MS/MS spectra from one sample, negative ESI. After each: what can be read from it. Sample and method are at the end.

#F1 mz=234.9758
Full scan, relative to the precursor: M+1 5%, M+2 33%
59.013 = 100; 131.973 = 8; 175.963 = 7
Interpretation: Small ions: 59.013 C2H3O2-. Tentative formulas, best first: C6H4ClN2O6-, score 0.21. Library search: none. Retention time: 1651 s.

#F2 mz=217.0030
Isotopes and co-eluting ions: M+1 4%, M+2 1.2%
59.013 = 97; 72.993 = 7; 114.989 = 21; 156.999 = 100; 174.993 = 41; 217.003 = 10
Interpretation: Precursor loses C2H2O to 174.993. Small ions: 72.993 C2HO3-. Formula: undetermined. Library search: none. Retention time: 1664 s.

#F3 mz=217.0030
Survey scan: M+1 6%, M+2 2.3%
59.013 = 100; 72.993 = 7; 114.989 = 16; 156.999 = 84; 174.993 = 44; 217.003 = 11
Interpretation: Precursor loses C2H2O to 174.993. Small ions: 72.993 C2HO3-. Formula: undetermined. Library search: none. Retention time: 1641 s.

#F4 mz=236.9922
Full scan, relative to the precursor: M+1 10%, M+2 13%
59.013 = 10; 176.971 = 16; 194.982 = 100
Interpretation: Likely inorganic or metal-containing ion. Estimated probability 0.80. Retention time: 1643 s.

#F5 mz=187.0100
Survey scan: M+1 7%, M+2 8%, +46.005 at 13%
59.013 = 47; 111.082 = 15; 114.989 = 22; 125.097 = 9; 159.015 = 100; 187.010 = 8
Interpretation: Precursor loses CO to 159.015. Formula: undetermined. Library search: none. Retention time: 1648 s.

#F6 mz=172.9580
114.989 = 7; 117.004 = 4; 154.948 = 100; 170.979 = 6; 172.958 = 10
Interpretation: Likely inorganic or metal-containing ion. Estimated probability 0.80. Retention time: 1661 s.

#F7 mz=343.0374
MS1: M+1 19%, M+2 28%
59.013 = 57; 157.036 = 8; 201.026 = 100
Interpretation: Small ions: 59.013 C2H3O2-. Tentative formulas, best first: C10H16ClN2O7S-, score 0.09. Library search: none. Retention time: 1656 s.

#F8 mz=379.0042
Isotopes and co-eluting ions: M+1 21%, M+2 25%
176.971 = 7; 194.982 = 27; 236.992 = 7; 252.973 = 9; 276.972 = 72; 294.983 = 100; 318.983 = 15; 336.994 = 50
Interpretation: Likely inorganic or metal-containing ion. Estimated probability 0.80. Retention time: 1652 s.

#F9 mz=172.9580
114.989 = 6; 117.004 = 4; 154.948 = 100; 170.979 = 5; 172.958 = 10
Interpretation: Likely inorganic or metal-containing ion. Estimated probability 0.80. Retention time: 1646 s.

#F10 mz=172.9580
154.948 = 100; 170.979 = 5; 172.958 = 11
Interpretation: Likely inorganic or metal-containing ion. Estimated probability 0.80. Retention time: 1638 s.

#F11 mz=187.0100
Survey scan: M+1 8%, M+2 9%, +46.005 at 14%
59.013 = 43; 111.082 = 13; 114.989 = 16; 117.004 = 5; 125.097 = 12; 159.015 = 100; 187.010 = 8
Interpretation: Precursor loses CO to 159.015. Formula: undetermined. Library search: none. Retention time: 1663 s.

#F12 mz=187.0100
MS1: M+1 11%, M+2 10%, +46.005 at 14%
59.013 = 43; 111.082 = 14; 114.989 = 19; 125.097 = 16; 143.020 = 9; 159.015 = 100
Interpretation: Precursor loses CO to 159.015. Formula: undetermined. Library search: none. Retention time: 1639 s.

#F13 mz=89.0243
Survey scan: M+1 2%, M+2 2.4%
59.013 = 70 <C2H3O2->; 60.993 = 23 <CHO3->; 89.024 = 100 <precursor>
Interpretation: Tentative composition C3H5O3-. Estimated probability 0.73. Retention time: 1651 s.
Structure candidates for C3H6O3 [M-H]-, most likely first: 3-hydroxypropionic acid, O=C(O)CCO: 0.05; oxetane-2,2-diol, OC1(O)CCO1: 0.05; Methoxyacetic acid, COCC(=O)O: 0.04; 2-methyloxirane-2,3-diol, CC1(O)OC1O: 0.04; 2-(hydroxymethyl)oxiran-2-ol, OCC1(O)CO1: 0.03; something else: 0.79

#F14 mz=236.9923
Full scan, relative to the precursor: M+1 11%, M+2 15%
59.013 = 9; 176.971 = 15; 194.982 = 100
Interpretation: Likely inorganic or metal-containing ion. Estimated probability 0.80. Retention time: 1658 s.

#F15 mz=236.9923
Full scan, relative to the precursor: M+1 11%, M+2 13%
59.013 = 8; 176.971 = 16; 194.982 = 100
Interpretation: Likely inorganic or metal-containing ion. Estimated probability 0.80. Retention time: 1650 s.

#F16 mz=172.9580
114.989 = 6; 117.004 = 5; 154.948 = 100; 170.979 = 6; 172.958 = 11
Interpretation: Likely inorganic or metal-containing ion. Estimated probability 0.80. Retention time: 1654 s.

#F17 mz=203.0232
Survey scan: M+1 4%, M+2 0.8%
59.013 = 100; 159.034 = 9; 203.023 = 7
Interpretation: Small ions: 59.013 C2H3O2-. Tentative formulas, best first: C6H8N2O4P-, score 0.48; C4H11O7S-, score 0.32. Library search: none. Retention time: 1637 s.

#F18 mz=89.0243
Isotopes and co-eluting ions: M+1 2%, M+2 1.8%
57.074 = 3; 59.013 = 59 <C2H3O2->; 60.993 = 35 <CHO3->; 89.024 = 100 <precursor>
Interpretation: Ion C3H5O3-, likely [M-H]- of C3H6O3; structure open. This scan alone may not settle the call. Estimated probability 0.83. Retention time: 1659 s.
Structure candidates for C3H6O3 [M-H]-, most likely first: 3-hydroxypropionic acid, O=C(O)CCO: 0.44; Dihydroxyacetone, O=C(CO)CO: 0.12; oxetane-2,2-diol, OC1(O)CCO1: 0.03; something else: 0.41

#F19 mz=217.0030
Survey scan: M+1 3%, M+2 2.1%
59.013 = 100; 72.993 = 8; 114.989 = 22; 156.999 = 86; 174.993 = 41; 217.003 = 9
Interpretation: Precursor loses C2H2O to 174.993. Small ions: 72.993 C2HO3-. Formula: undetermined. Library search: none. Retention time: 1648 s.

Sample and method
Organism or sample type: Mus musculus
Instrument: Thermo Exactive Plus Orbitrap
Genotype: wild type
Material: bone marrow-derived macrophages
Time: 9 h
Method: HILIC, negative mode
Treatment: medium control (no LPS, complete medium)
This injection: chromatography: HILIC; XBridge BEH Amide (150 x 2.1mm, 2.5um)
Study: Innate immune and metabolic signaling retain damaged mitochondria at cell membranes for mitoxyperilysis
